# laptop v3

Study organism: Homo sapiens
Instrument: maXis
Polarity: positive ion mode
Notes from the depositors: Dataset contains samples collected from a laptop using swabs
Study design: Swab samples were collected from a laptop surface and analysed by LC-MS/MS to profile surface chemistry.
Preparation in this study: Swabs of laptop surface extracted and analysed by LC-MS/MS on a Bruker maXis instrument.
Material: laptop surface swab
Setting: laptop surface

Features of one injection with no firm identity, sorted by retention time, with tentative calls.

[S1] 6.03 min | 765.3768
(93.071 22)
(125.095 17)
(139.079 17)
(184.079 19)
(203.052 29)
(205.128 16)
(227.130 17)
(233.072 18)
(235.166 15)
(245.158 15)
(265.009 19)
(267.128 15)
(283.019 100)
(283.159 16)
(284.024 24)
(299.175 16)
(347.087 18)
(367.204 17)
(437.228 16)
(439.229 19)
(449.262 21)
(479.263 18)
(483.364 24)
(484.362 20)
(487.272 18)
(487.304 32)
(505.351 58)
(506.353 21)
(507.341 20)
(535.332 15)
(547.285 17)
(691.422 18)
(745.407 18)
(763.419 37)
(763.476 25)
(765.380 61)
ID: Likely the lipid PI 25:1;O2 (C34H63O15P, [M+Na]+). This scan alone may not settle the call. Estimated probability 0.71.
Annotated peaks: m/z 125.095 C8H13O+; m/z 203.052 C6H12NaO6+; m/z 235.166 C13H24NaO2+; m/z 265.009 C6H11NaO8P+; m/z 283.019 C6H13NaO9P+; m/z 299.175 C14H29NaO3P+; m/z 439.229 C21H36NaO8+; m/z 449.262 C20H43NaO7P+; m/z 483.364 C26H52NaO6+; m/z 487.272 C21H43O12+; m/z 547.285 C23H48O12P+; m/z 765.380 precursor

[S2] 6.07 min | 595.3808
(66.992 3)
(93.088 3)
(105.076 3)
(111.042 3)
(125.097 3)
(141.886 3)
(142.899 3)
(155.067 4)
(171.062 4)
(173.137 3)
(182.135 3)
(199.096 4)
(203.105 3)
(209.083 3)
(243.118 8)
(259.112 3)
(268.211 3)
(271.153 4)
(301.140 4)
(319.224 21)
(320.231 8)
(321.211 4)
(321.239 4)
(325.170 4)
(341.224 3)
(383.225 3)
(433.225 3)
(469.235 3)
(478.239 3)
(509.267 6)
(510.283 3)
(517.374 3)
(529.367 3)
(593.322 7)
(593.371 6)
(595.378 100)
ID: The ion is C31H56NaO9+. This scan alone may not settle the call.

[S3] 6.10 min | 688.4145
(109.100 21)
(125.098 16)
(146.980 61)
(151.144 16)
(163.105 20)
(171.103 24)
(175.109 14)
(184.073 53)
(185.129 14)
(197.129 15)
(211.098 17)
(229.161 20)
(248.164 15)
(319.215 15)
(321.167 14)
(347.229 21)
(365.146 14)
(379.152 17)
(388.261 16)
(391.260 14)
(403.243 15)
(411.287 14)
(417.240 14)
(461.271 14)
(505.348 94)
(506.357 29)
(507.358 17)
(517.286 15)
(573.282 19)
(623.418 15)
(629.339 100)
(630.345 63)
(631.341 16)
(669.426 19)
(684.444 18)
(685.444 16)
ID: Likely the lipid PC 25:1;O2 (C33H64NO10P, [M+Na]+). Estimated probability 0.83.
Annotated peaks: m/z 109.100 C8H13+; m/z 146.980 C3HNO6+•; m/z 171.103 C12H13N+•; m/z 175.109 C10H16NaO+; m/z 211.098 C14H13NO+•; m/z 248.164 C15H22NO2+; m/z 321.167 C16H26NaO5+; m/z 379.152 C16H28O8P+; m/z 388.261 C20H39NO4P+; m/z 411.287 C20H44O6P+; m/z 505.348 C28H50NaO6+; m/z 506.357 C24H54NNaO6P+; m/z 573.282 C26H47NaO10P+; m/z 629.339 C30H55NaO10P+

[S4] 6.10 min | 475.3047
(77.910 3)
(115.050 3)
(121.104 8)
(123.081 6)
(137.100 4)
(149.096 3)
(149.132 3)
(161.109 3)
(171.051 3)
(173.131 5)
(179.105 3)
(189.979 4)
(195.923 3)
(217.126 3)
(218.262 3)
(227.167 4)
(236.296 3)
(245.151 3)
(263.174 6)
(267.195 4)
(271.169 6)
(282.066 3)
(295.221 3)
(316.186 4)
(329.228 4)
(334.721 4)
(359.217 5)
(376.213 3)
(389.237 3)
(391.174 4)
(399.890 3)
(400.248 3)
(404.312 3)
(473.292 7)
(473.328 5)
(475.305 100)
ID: Ion formula probably C28H43O6+. This scan alone may not settle the call.

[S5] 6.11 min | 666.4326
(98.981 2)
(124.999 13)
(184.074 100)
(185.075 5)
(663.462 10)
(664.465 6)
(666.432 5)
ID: Likely the lipid PC 25:1;O2 (C33H64NO10P, [M+H]+). Estimated probability 0.82.
Annotated peaks: m/z 124.999 C2H6O4P+; m/z 184.074 C5H15NO4P+; m/z 666.432 precursor

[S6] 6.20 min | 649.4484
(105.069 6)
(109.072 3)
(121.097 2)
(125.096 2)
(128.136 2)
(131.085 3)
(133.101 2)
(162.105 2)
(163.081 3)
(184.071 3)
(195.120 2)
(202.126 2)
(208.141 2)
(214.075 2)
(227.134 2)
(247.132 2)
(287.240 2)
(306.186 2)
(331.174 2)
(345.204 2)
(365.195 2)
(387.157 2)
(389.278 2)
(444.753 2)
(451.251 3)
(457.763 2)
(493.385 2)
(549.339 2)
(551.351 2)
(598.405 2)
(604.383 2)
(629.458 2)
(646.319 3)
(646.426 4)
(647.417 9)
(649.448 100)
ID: Low-mass fragments fit 133.101 C10H13+, 131.085 C10H11+, 105.069 C8H9+.

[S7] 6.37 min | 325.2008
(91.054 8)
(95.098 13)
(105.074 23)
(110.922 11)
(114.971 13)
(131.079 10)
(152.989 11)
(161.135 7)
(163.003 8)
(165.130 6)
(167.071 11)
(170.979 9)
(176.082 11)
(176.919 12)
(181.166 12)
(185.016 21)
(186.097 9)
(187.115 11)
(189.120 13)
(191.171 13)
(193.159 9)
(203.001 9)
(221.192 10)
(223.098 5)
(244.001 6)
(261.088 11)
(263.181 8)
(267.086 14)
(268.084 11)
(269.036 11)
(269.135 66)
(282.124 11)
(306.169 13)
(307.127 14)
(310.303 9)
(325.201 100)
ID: Precursor loses C5H8O4 to 193.159. Low-mass fragments fit 91.054 C7H7+.

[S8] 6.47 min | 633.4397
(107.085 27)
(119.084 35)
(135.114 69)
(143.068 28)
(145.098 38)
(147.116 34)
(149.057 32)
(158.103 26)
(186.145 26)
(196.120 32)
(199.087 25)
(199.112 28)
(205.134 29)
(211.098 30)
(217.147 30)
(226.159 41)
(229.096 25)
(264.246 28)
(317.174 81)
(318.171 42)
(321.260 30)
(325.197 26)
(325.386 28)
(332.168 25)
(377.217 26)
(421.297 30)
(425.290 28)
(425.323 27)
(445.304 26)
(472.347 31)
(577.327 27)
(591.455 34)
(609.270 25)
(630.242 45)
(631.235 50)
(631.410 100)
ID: Low-mass fragments fit 147.116 C11H15+, 107.085 C8H11+.

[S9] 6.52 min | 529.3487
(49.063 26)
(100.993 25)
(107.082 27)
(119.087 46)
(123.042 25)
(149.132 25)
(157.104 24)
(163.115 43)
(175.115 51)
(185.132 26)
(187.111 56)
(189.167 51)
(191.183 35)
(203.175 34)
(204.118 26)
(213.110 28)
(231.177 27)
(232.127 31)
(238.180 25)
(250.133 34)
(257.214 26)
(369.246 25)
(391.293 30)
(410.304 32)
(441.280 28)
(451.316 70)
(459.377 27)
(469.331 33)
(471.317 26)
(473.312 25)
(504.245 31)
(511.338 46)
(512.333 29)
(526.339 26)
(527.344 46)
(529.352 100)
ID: Ion formula probably C30H50NaO6+. Some main peaks are unassigned, so the spectrum may be mixed.

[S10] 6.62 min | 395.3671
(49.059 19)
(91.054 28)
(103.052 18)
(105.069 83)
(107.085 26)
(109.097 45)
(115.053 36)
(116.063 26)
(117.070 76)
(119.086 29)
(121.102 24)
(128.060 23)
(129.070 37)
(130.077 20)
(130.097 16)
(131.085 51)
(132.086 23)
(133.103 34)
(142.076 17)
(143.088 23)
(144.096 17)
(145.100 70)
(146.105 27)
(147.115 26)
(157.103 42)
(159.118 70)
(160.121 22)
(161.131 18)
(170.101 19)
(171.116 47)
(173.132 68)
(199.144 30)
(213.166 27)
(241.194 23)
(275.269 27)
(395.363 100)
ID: Low-mass fragments fit 173.132 C13H17+, 171.116 C13H15+, 159.118 C12H15+, 131.085 C10H11+, 130.097 C5H12N3O+, 129.070 C10H9+, 121.102 C9H13+, 119.086 C9H11+, 117.070 C9H9+, 107.085 C8H11+, 91.054 C7H7+. Commonly read as 91.054 (benzyl or tropylium), though other structures fit.

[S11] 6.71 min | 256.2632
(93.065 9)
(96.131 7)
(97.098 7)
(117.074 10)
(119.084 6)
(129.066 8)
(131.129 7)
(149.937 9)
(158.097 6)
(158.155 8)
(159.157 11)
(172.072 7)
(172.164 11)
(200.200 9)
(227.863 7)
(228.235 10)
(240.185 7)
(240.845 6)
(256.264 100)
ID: Ion formula probably C16H34NO+. This scan alone may not settle the call.

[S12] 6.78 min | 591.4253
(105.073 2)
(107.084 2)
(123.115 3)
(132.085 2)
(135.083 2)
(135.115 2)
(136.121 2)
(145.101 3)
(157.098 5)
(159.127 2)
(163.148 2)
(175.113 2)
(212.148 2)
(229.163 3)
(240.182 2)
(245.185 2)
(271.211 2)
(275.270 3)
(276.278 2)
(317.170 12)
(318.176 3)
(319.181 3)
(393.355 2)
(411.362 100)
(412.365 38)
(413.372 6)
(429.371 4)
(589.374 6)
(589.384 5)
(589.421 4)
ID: Ion formula probably C35H59O7+. This scan alone may not settle the call. Estimated probability 0.70.
Candidates for C35H58O7 [M+H]+, with the chance of each: 18% CCC(CCC(C)C1CCC2C3C(=O)C=C4CC(OC5OC(CO)C(O)C(O)C5O)CCC4(C)C3CCC12C)C(C)C; 82% other
Annotated peaks: m/z 411.362 C29H47O+; m/z 429.371 C29H49O2+

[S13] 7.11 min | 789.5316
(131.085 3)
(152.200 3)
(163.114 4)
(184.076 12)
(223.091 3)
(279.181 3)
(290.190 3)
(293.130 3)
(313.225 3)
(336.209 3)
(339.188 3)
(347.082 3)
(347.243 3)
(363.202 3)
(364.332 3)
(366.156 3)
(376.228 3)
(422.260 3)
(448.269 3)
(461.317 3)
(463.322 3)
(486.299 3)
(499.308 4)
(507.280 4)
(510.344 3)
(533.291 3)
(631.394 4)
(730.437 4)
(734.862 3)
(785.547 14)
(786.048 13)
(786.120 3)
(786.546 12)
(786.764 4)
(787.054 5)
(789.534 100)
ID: Low-mass fragments fit 131.085 C10H11+.

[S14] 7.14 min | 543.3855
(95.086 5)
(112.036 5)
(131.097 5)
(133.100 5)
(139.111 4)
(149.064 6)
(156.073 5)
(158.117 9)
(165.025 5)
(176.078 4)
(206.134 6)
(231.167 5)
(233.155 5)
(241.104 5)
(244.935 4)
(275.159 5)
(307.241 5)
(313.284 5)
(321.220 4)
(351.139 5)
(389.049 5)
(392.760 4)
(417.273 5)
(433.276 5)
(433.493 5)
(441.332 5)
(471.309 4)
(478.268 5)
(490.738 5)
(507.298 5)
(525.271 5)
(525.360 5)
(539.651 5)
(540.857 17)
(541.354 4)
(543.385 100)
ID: Low-mass fragments fit 133.100 C10H13+, 95.086 C7H11+.

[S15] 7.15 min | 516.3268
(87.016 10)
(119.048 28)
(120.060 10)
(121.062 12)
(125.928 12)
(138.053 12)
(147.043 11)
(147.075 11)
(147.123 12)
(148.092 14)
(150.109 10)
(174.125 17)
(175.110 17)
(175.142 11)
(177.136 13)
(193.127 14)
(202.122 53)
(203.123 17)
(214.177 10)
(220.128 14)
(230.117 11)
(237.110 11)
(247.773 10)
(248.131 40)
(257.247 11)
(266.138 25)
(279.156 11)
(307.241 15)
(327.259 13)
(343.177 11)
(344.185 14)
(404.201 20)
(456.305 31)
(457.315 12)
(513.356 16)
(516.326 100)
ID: Ion formula probably C28H47NNaO6+. This scan alone may not settle the call. Estimated probability 0.67.
Annotated peaks: m/z 119.048 C8H7O+; m/z 121.062 C6H10NaO+; m/z 138.053 C5H9NNaO2+; m/z 147.043 C9H7O2+; m/z 174.125 C10H17NNa+; m/z 175.110 C10H16NaO+; m/z 202.122 C13H16NO+; m/z 230.117 C14H16NO2+; m/z 237.110 C11H18NaO4+; m/z 257.247 C16H33O2+; m/z 279.156 C14H24NaO4+; m/z 343.177 C18H26NNaO4+•; m/z 344.185 C18H27NNaO4+; m/z 456.305 C26H43NNaO4+; m/z 457.315 C26H44NNaO4+•; m/z 516.326 precursor

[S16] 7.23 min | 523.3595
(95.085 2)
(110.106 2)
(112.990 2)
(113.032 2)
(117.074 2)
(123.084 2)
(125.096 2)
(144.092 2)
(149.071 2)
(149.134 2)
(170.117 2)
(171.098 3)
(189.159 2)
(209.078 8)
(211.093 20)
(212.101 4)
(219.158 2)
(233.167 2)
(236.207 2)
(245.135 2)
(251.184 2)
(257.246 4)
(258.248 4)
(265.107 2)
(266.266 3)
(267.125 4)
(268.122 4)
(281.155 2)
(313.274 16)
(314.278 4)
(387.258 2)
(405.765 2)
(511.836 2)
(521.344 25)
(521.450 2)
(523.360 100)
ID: Ion formula probably C28H52NaO7+. This scan alone may not settle the call. Estimated probability 0.79.
Annotated peaks: m/z 95.085 C7H11+; m/z 125.096 C8H13O+; m/z 171.098 C7H16NaO3+; m/z 209.078 C9H14NaO4+; m/z 211.093 C9H16NaO4+; m/z 219.158 C11H23O4+; m/z 245.135 C10H22NaO5+; m/z 251.184 C12H27O5+; m/z 313.274 C19H37O3+; m/z 523.360 precursor
